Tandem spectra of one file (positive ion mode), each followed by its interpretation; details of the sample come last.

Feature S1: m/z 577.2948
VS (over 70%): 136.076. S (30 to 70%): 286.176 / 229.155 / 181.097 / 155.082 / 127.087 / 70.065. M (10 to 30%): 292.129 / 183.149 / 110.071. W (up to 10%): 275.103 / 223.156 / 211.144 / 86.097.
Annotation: Small ions: 155.082 C7H11N2O2+, 136.076 C8H10NO+, 127.087 C6H11N2O+, 110.071 C5H8N3+, 86.097 C5H12N+, 70.065 C4H8N+. Formula candidates: C22H41N8O10+, score 0.33. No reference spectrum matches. Elutes at 3.7 min.

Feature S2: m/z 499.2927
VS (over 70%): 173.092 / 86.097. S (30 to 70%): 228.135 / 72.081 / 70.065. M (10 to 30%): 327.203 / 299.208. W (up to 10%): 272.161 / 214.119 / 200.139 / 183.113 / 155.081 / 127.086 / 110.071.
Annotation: Small ions: 173.092 C7H13N2O3+, 86.097 C5H12N+, 72.081 C4H10N+, 70.065 C4H8N+. Formula candidates: C27H39N4O5+, score 0.09. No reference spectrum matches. Elutes at 3.5 min.

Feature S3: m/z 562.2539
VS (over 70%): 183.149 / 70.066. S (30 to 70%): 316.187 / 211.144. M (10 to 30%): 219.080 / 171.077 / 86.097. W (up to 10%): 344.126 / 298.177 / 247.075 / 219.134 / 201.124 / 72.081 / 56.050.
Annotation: Ion C23H40N5O9S+, likely [M+H]+ of C23H39N5O9S; structure open. Likely class: Polypeptides. Elutes at 3.5 min.
Peaks:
56.050: C3H6N+
70.066: C4H8N+
86.097: C5H12N+
171.077: C7H11N2O3+
183.149: C10H19N2O+
211.144: C11H19N2O2+
316.187: C14H26N3O5+
Candidates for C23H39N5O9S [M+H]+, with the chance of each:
0.11 CSCCC(NC(=O)C(N)CC(=O)O)C(=O)N1CCCC1C(=O)NC(CC(C)C)C(=O)NC(CO)C(=O)O (in silico)
0.89 none of these

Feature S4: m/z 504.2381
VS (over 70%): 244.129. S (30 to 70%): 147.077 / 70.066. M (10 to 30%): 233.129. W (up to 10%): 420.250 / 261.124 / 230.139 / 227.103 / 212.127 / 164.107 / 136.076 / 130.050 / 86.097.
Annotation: Ion formula probably C22H38N3O8S+. This ion alone may not settle the call. Elutes at 3.5 min.
Peaks:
70.066: C4H8N+
86.097: C5H12N+
130.050: C5H8NO3+
136.076: C8H10NO+
147.077: C5H11N2O3+
227.103: C10H15N2O4+
230.139: C11H20NO4+
233.129: C13H17N2O2+
244.129: C10H18N3O4+
261.124: C14H17N2O3+

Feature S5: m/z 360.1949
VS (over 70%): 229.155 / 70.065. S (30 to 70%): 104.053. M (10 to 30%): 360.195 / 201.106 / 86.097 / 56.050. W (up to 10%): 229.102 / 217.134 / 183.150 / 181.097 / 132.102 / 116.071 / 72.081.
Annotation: Ion C16H30N3O4S+, likely [M+H]+ of C16H29N3O4S; structure open. Elutes at 3.4 min.
Peaks:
56.050: C3H6N+
70.065: C4H8N+
72.081: C4H10N+
86.097: C5H12N+
104.053: C4H10NS+
116.071: C5H10NO2+
132.102: C6H14NO2+
181.097: C9H13N2O2+ (C7H17NO2S lost)
201.106: C9H17N2OS+ (C7H13NO3 lost)
217.134: C13H17N2O+ (C3H13NO3S lost)
229.155: C11H21N2O3+ (C5H9NOS lost)
360.195: C16H30N3O4S+ (precursor)
Candidates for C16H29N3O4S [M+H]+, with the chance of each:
0.20 Met-Pro-Leu, CSCCC(N)C(=O)N1CCCC1C(=O)NC(CC(C)C)C(=O)O
0.17 Met-Pro-Ile, CCC(C)C(NC(=O)C1CCCN1C(=O)C(N)CCSC)C(=O)O
0.63 none of these

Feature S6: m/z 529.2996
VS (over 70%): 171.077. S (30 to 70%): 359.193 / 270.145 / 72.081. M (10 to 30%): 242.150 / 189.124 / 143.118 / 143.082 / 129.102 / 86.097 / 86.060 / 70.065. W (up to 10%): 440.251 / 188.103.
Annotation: Ion C23H41N6O8+, likely [M+H]+ of C23H40N6O8; structure open. Elutes at 3.5 min.
Peaks:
70.065: C4H8N+
72.081: C4H10N+
86.060: C4H8NO+
86.097: C5H12N+
129.102: C6H13N2O+
143.082: C6H11N2O2+
143.118: C7H15N2O+
171.077: C7H11N2O3+
188.103: C7H14N3O3+
189.124: C8H17N2O3+
242.150: C11H20N3O3+
270.145: C12H20N3O4+
359.193: C15H27N4O6+ (C8H14N2O2 lost)
440.251: C20H34N5O6+ (C3H7NO2 lost)

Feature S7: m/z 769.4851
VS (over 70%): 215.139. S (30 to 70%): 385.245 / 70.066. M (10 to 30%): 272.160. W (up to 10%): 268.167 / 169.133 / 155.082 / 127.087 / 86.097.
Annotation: Ion formula probably C36H65N8O10+. Elutes at 3.2 min.
Peaks:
70.066: C4H8N+
127.087: C6H11N2O+
155.082: C7H11N2O2+
215.139: C10H19N2O3+
272.160: C12H22N3O4+
Candidates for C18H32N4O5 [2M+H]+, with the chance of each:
0.15 CC(C)CC(N)C(=O)NCC(=O)N1CCCC1C(=O)NC(C(=O)O)C(C)C (in silico)
0.85 none of these

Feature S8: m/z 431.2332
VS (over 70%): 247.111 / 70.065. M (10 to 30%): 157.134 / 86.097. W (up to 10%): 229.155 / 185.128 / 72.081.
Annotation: [M+H]+ of C19H34N4O5S; a weak lead is CSCCC(NC(=O)C1CCCN1C(=O)C(CC(C)C)NC(=O)C(C)N)C(=O)O or something close to it. Elutes at 3.8 min.
Peaks:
70.065: C4H8N+
72.081: C4H10N+
86.097: C5H12N+
157.134: C8H17N2O+
247.111: C10H19N2O3S+ (C9H16N2O2 lost)
Candidates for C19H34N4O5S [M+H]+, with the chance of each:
0.26 CCC(C)C(NC(=O)C(C)N)C(=O)N1CCCC1C(=O)NC(CCSC)C(=O)O
0.16 CSCCC(NC(=O)C1CCCN1C(=O)C(CC(C)C)NC(=O)C(C)N)C(=O)O
0.58 none of these

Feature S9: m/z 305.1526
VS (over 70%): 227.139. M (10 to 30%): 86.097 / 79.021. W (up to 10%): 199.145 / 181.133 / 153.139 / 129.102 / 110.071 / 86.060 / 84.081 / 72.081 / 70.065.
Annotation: Small ions: 86.097 C5H12N+, 86.060 C4H8NO+, 70.065 C4H8N+. Formula candidates: C13H25N2O4S+, score 0.36. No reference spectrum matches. Elutes at 3.3 min.

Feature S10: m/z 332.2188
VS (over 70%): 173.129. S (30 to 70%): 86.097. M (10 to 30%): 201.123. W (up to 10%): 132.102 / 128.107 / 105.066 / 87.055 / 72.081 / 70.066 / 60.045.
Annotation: [M+H]+ of C15H29N3O5; a weak lead is Ser-Ile-Leu, CCC(C)C(NC(=O)C(N)CO)C(=O)NC(CC(C)C)C(=O)O or something close to it. Elutes at 3.4 min.
Peaks:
60.045: C2H6NO+
70.066: C4H8N+
86.097: C5H12N+
87.055: C3H7N2O+
128.107: C7H14NO+
173.129: C8H17N2O2+ (C7H13NO3 lost)
201.123: C9H17N2O3+ (C6H13NO2 lost)
Candidates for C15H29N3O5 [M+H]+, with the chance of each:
0.16 Ser-Ile-Ile, CCC(C)C(NC(=O)C(NC(=O)C(N)CO)C(C)CC)C(=O)O
0.10 Ser-Ile-Leu, CCC(C)C(NC(=O)C(N)CO)C(=O)NC(CC(C)C)C(=O)O
0.04 Ser-Leu-Leu, CC(C)CC(NC(=O)C(CC(C)C)NC(=O)C(N)CO)C(=O)O
0.04 Ser-Leu-Ile, CCC(C)C(NC(=O)C(CC(C)C)NC(=O)C(N)CO)C(=O)O
0.66 none of these

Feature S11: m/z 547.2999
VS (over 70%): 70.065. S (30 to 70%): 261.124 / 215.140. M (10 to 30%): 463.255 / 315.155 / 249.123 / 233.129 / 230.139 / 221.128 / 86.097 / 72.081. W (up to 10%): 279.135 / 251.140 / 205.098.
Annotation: Small ions: 86.097 C5H12N+, 72.081 C4H10N+, 70.065 C4H8N+. Formula candidates: C27H44N2NaO8+, score 0.09. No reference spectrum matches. Elutes at 3.4 min.

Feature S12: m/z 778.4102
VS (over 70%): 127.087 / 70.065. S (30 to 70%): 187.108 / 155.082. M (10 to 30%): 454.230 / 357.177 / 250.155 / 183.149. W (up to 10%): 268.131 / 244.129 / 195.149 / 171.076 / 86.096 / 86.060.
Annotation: Ion C35H56N9O11+, likely [M+H]+ of C35H55N9O11; structure open. Likely class: Polypeptides. Elutes at 3.6 min.
Peaks:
70.065: C4H8N+
86.060: C4H8NO+
86.096: C5H12N+
127.087: C6H11N2O+
155.082: C7H11N2O2+
171.076: C7H11N2O3+
183.149: C10H19N2O+
187.108: C8H15N2O3+
195.149: C11H19N2O+
244.129: C10H18N3O4+
250.155: C13H20N3O2+
268.131: C13H14N7+
Candidates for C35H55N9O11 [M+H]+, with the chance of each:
0.11 CC(C)CC(NC(=O)C1CCCN1C(=O)CN)C(=O)NCC(=O)N1CCCC1C(=O)N1CC(O)CC1C(=O)NCC(=O)N1CCCC1C(=O)NC(C)C(=O)O (in silico)
0.89 none of these

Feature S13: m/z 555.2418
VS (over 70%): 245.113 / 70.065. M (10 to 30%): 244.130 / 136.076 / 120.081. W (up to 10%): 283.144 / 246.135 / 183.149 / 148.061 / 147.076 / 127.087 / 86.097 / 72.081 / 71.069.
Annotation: Small ions: 147.076 C5H11N2O3+, 136.076 C8H10NO+, 120.081 C8H10N+, 70.065 C4H8N+. No formula scored well. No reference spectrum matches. Elutes at 3.6 min.

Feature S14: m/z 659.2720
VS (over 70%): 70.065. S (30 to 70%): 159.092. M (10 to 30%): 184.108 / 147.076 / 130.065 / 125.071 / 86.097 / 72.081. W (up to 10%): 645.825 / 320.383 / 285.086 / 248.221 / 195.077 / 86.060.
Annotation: Ion formula probably C27H43N6O11S+. This spectrum alone may not be enough to confirm it. Elutes at 3.7 min.
Peaks:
70.065: C4H8N+
72.081: C4H10N+
86.060: C4H8NO+
86.097: C5H12N+
125.071: C6H9N2O+
130.065: C9H8N+
147.076: C5H11N2O3+
159.092: C10H11N2+
184.108: C8H14N3O2+
195.077: C9H11N2O3+

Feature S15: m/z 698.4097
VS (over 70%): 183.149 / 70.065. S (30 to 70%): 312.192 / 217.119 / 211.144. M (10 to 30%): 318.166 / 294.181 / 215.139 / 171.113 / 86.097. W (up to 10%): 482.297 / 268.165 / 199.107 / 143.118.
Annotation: Ion C32H56N7O10+, likely [M+H]+ of C32H55N7O10; structure open. Elutes at 3.7 min.
Peaks:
70.065: C4H8N+
86.097: C5H12N+
143.118: C7H15N2O+
171.113: C8H15N2O2+
183.149: C10H19N2O+
199.107: C9H15N2O3+
211.144: C11H19N2O2+
215.139: C10H19N2O3+
217.119: C9H17N2O4+
268.165: C13H22N3O3+
294.181: C15H24N3O3+
312.192: C15H26N3O4+
318.166: C13H24N3O6+

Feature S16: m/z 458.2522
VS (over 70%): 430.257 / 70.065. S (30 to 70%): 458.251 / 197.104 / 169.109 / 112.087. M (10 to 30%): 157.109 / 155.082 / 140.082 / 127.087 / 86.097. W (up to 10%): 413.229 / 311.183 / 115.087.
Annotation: Ion formula probably C22H32N7O4+. Elutes at 3.1 min.
Peaks:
70.065: C4H8N+
86.097: C5H12N+
112.087: C5H10N3+
115.087: C5H11N2O+
127.087: C6H11N2O+
140.082: C6H10N3O+
155.082: C7H11N2O2+
157.109: C6H13N4O+
169.109: C7H13N4O+
197.104: C8H13N4O2+
311.183: C13H23N6O3+ (C9H9NO lost)
413.229: C21H29N6O3+ (CH3NO lost)
430.257: C21H32N7O3+ (CO lost)
458.251: C22H32N7O4+ (precursor)
Candidates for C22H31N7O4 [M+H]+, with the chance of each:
0.08 N=C(N)NCCCC1NC(=O)CNC(=O)C2CCCN2C(=O)C(Cc2ccccc2)NC1=O (in silico)
0.04 N=C(N)NCCCC1NC(=O)C(Cc2ccccc2)NC(=O)C2CCCN2C(=O)CNC1=O (in silico)
0.88 none of these

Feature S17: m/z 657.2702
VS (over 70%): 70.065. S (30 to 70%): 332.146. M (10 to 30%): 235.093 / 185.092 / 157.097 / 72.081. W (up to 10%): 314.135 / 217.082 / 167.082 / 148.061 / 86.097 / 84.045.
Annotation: Ion formula probably C27H41N6O13+. Elutes at 3.7 min.
Peaks:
70.065: C4H8N+
72.081: C4H10N+
157.097: C7H13N2O2+
185.092: C8H13N2O3+
235.093: C8H15N2O6+
314.135: C13H20N3O6+
332.146: C13H22N3O7+

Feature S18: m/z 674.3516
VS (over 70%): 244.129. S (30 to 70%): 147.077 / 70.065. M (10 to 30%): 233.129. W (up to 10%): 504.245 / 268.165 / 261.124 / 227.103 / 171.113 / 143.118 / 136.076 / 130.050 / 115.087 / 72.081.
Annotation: [M+H]+ of C32H47N7O9; a weak lead is CC(N)C(=O)NC(C(=O)N1CCCC1C(=O)NC(Cc1ccc(O)cc1)C(=O)N1CCCC1C(=O)NC(CCC(N)=O)C(=O)O)C(C)C or something close to it. Elutes at 3.5 min.
Peaks:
70.065: C4H8N+
130.050: C5H8NO3+
143.118: C7H15N2O+
147.077: C5H11N2O3+
227.103: C10H15N2O4+
233.129: C13H17N2O2+
244.129: C10H18N3O4+
261.124: C14H17N2O3+
Candidates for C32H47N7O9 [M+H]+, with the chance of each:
0.56 CC(N)C(=O)NC(C(=O)N1CCCC1C(=O)NC(Cc1ccc(O)cc1)C(=O)N1CCCC1C(=O)NC(CCC(N)=O)C(=O)O)C(C)C
0.44 none of these

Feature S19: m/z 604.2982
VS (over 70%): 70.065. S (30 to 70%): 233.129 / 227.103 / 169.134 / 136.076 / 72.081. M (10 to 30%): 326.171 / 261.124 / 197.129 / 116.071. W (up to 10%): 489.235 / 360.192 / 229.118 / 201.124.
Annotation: [M+H]+ of C29H41N5O9; probably beta-casochemotide-1, CC(C)C(NC(=O)C1CCCN1C(=O)C(N)Cc1ccc(O)cc1)C(=O)NC(CCC(=O)O)C(=O)N1CCCC1C(=O)O or a near isomer. Likely class: Polypeptides. Elutes at 3.8 min.
Peaks:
70.065: C4H8N+
72.081: C4H10N+
116.071: C5H10NO2+
136.076: C8H10NO+
169.134: C9H17N2O+
197.129: C10H17N2O2+
201.124: C9H17N2O3+
227.103: C10H15N2O4+
229.118: C10H17N2O4+
233.129: C13H17N2O2+
261.124: C14H17N2O3+
326.171: C15H24N3O5+
360.192: C19H26N3O4+
489.235: C24H33N4O7+ (C5H9NO2 lost)
Candidates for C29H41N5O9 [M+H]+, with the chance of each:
0.77 beta-casochemotide-1, CC(C)C(NC(=O)C1CCCN1C(=O)C(N)Cc1ccc(O)cc1)C(=O)NC(CCC(=O)O)C(=O)N1CCCC1C(=O)O
0.23 none of these

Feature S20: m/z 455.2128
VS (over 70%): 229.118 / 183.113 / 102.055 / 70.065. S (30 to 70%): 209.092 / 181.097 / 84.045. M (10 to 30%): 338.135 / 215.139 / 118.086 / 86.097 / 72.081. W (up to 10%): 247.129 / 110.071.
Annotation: Ion C20H31N4O8+, likely [M+H]+ of C20H30N4O8; structure open. Elutes at 3.6 min.
Peaks:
70.065: C4H8N+
72.081: C4H10N+
84.045: C4H6NO+
86.097: C5H12N+
102.055: C4H8NO2+
110.071: C5H8N3+
118.086: C5H12NO2+
181.097: C9H13N2O2+
183.113: C9H15N2O2+
209.092: C10H13N2O3+
215.139: C10H19N2O3+
229.118: C10H17N2O4+
247.129: C10H19N2O5+
338.135: C15H20N3O6+ (C5H11NO2 lost)
Candidates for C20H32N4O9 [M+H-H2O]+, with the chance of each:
0.10 CC(C)C(NC(=O)C(CCC(=O)O)NC(=O)C1CCCN1C(=O)C(N)CCC(=O)O)C(=O)O (in silico)
0.90 none of these

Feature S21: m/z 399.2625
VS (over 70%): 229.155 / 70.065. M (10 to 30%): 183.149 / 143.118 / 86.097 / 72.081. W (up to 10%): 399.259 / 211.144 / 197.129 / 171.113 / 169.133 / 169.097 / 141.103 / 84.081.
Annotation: [M+H]+ of C19H34N4O5; a weak lead is CCC(C)C(NC(=O)C1CCCN1C(=O)C(NC(=O)C(C)N)C(C)C)C(=O)O or something close to it. Elutes at 3.2 min.
Peaks:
70.065: C4H8N+
72.081: C4H10N+
84.081: C5H10N+
86.097: C5H12N+
141.103: C7H13N2O+
143.118: C7H15N2O+
169.097: C8H13N2O2+
169.133: C9H17N2O+
183.149: C10H19N2O+
197.129: C10H17N2O2+
211.144: C11H19N2O2+ (C8H16N2O3 lost)
229.155: C11H21N2O3+ (C8H14N2O2 lost)
399.259: C19H35N4O5+ (precursor)
Candidates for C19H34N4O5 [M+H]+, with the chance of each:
0.36 CCC(C)C(NC(=O)C1CCCN1C(=O)C(NC(=O)C(C)N)C(C)C)C(=O)O
0.03 CC(C)CC(NC(=O)C1CCCN1C(=O)C(NC(=O)C(C)N)C(C)C)C(=O)O (in silico)
0.61 none of these

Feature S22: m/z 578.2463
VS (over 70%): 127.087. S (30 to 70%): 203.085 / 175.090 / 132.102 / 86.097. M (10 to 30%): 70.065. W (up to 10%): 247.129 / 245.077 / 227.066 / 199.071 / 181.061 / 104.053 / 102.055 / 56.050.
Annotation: Small ions: 132.102 C6H14NO2+, 127.087 C6H11N2O+, 102.055 C4H8NO2+, 86.097 C5H12N+, 70.065 C4H8N+, 56.050 C3H6N+. No formula scored well. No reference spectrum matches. Elutes at 3.6 min.

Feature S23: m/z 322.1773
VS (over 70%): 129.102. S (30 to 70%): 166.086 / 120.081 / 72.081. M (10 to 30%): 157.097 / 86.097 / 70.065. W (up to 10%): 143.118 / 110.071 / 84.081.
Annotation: [M+H]+ of C16H23N3O4; a weak lead is Val-Gly-Phe, CC(C)C(N)C(=O)NCC(=O)NC(Cc1ccccc1)C(=O)O or something close to it. Elutes at 3.4 min.
Peaks:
70.065: C4H8N+
72.081: C4H10N+
84.081: C5H10N+
86.097: C5H12N+
120.081: C8H10N+
129.102: C6H13N2O+ (C10H11NO3 lost)
157.097: C7H13N2O2+ (C9H11NO2 lost)
166.086: C9H12NO2+ (C7H12N2O2 lost)
Candidates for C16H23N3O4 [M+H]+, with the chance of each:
0.68 Val-Gly-Phe, CC(C)C(N)C(=O)NCC(=O)NC(Cc1ccccc1)C(=O)O
0.32 none of these

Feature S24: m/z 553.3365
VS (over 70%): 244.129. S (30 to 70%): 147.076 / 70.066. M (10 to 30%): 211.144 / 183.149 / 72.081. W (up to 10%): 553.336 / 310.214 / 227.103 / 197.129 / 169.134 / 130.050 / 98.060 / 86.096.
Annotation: [M+H]+ of C26H44N6O7; a weak lead is CC(C)CC(N)C(=O)N1CCCC1C(=O)NC(C(=O)N1CCCC1C(=O)NC(CCC(N)=O)C(=O)O)C(C)C or something close to it. Elutes at 3.5 min.
Peaks:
70.066: C4H8N+
72.081: C4H10N+
86.096: C5H12N+
130.050: C5H8NO3+
147.076: C5H11N2O3+
169.134: C9H17N2O+
183.149: C10H19N2O+
211.144: C11H19N2O2+
227.103: C10H15N2O4+
244.129: C10H18N3O4+
553.336: C26H45N6O7+ (precursor)
Candidates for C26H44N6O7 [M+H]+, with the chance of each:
0.55 CC(C)CC(N)C(=O)N1CCCC1C(=O)NC(C(=O)N1CCCC1C(=O)NC(CCC(N)=O)C(=O)O)C(C)C
0.45 none of these

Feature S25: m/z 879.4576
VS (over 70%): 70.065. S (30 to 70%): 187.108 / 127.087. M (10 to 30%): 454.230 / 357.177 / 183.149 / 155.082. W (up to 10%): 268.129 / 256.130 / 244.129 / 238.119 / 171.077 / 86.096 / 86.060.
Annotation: Ion formula probably C39H63N10O13+. Elutes at 3.7 min.
Peaks:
70.065: C4H8N+
86.060: C4H8NO+
86.096: C5H12N+
127.087: C6H11N2O+
155.082: C7H11N2O2+
171.077: C7H11N2O3+
183.149: C10H19N2O+
187.108: C8H15N2O3+
238.119: C11H16N3O3+
244.129: C10H18N3O4+
256.130: C11H18N3O4+
268.129: C12H18N3O4+
357.177: C15H25N4O6+

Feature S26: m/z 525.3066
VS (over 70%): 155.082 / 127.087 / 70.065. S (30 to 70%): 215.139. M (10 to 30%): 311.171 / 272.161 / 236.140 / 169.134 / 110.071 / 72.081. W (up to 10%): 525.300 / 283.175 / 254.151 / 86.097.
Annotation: Small ions: 169.134 C9H17N2O+, 155.082 C7H11N2O2+, 127.087 C6H11N2O+, 110.071 C5H8N3+, 86.097 C5H12N+, 72.081 C4H10N+, 70.065 C4H8N+. No formula scored well. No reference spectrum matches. Elutes at 3.3 min.

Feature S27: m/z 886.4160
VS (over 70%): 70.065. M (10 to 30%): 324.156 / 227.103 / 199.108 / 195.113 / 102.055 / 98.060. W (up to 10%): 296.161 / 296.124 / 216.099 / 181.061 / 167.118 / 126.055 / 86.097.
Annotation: Small ions: 167.118 C9H15N2O+, 126.055 C6H8NO2+, 102.055 C4H8NO2+, 98.060 C5H8NO+, 86.097 C5H12N+, 70.065 C4H8N+. No formula scored well. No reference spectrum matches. Elutes at 3.6 min.

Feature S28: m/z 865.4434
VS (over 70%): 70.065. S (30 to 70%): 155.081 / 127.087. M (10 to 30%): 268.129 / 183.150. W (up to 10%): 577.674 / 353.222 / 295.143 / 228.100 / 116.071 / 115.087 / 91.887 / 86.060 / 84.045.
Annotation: Small ions: 155.081 C7H11N2O2+, 127.087 C6H11N2O+, 115.087 C5H11N2O+, 86.060 C4H8NO+, 84.045 C4H6NO+, 70.065 C4H8N+. No formula scored well. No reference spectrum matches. Elutes at 3.7 min.

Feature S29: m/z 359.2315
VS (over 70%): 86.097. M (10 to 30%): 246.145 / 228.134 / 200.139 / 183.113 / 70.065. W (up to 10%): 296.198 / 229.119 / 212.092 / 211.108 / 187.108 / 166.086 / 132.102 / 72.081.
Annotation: Small ions: 132.102 C6H14NO2+, 86.097 C5H12N+, 72.081 C4H10N+, 70.065 C4H8N+. No formula scored well. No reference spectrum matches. Elutes at 3.7 min.

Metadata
Instrument: Q Exactive
Preparation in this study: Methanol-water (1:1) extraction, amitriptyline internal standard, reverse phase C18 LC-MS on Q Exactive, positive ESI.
Run details: method: C18 reverse phase, positive ESI, Q Exactive; setting: anaerobic; time: 6 h; run type: medium control; extract: methanol-water (1:1); medium: diluted BHI; treatment: none (BHI only)
Data set: Bacteroides thetaiotaomicron
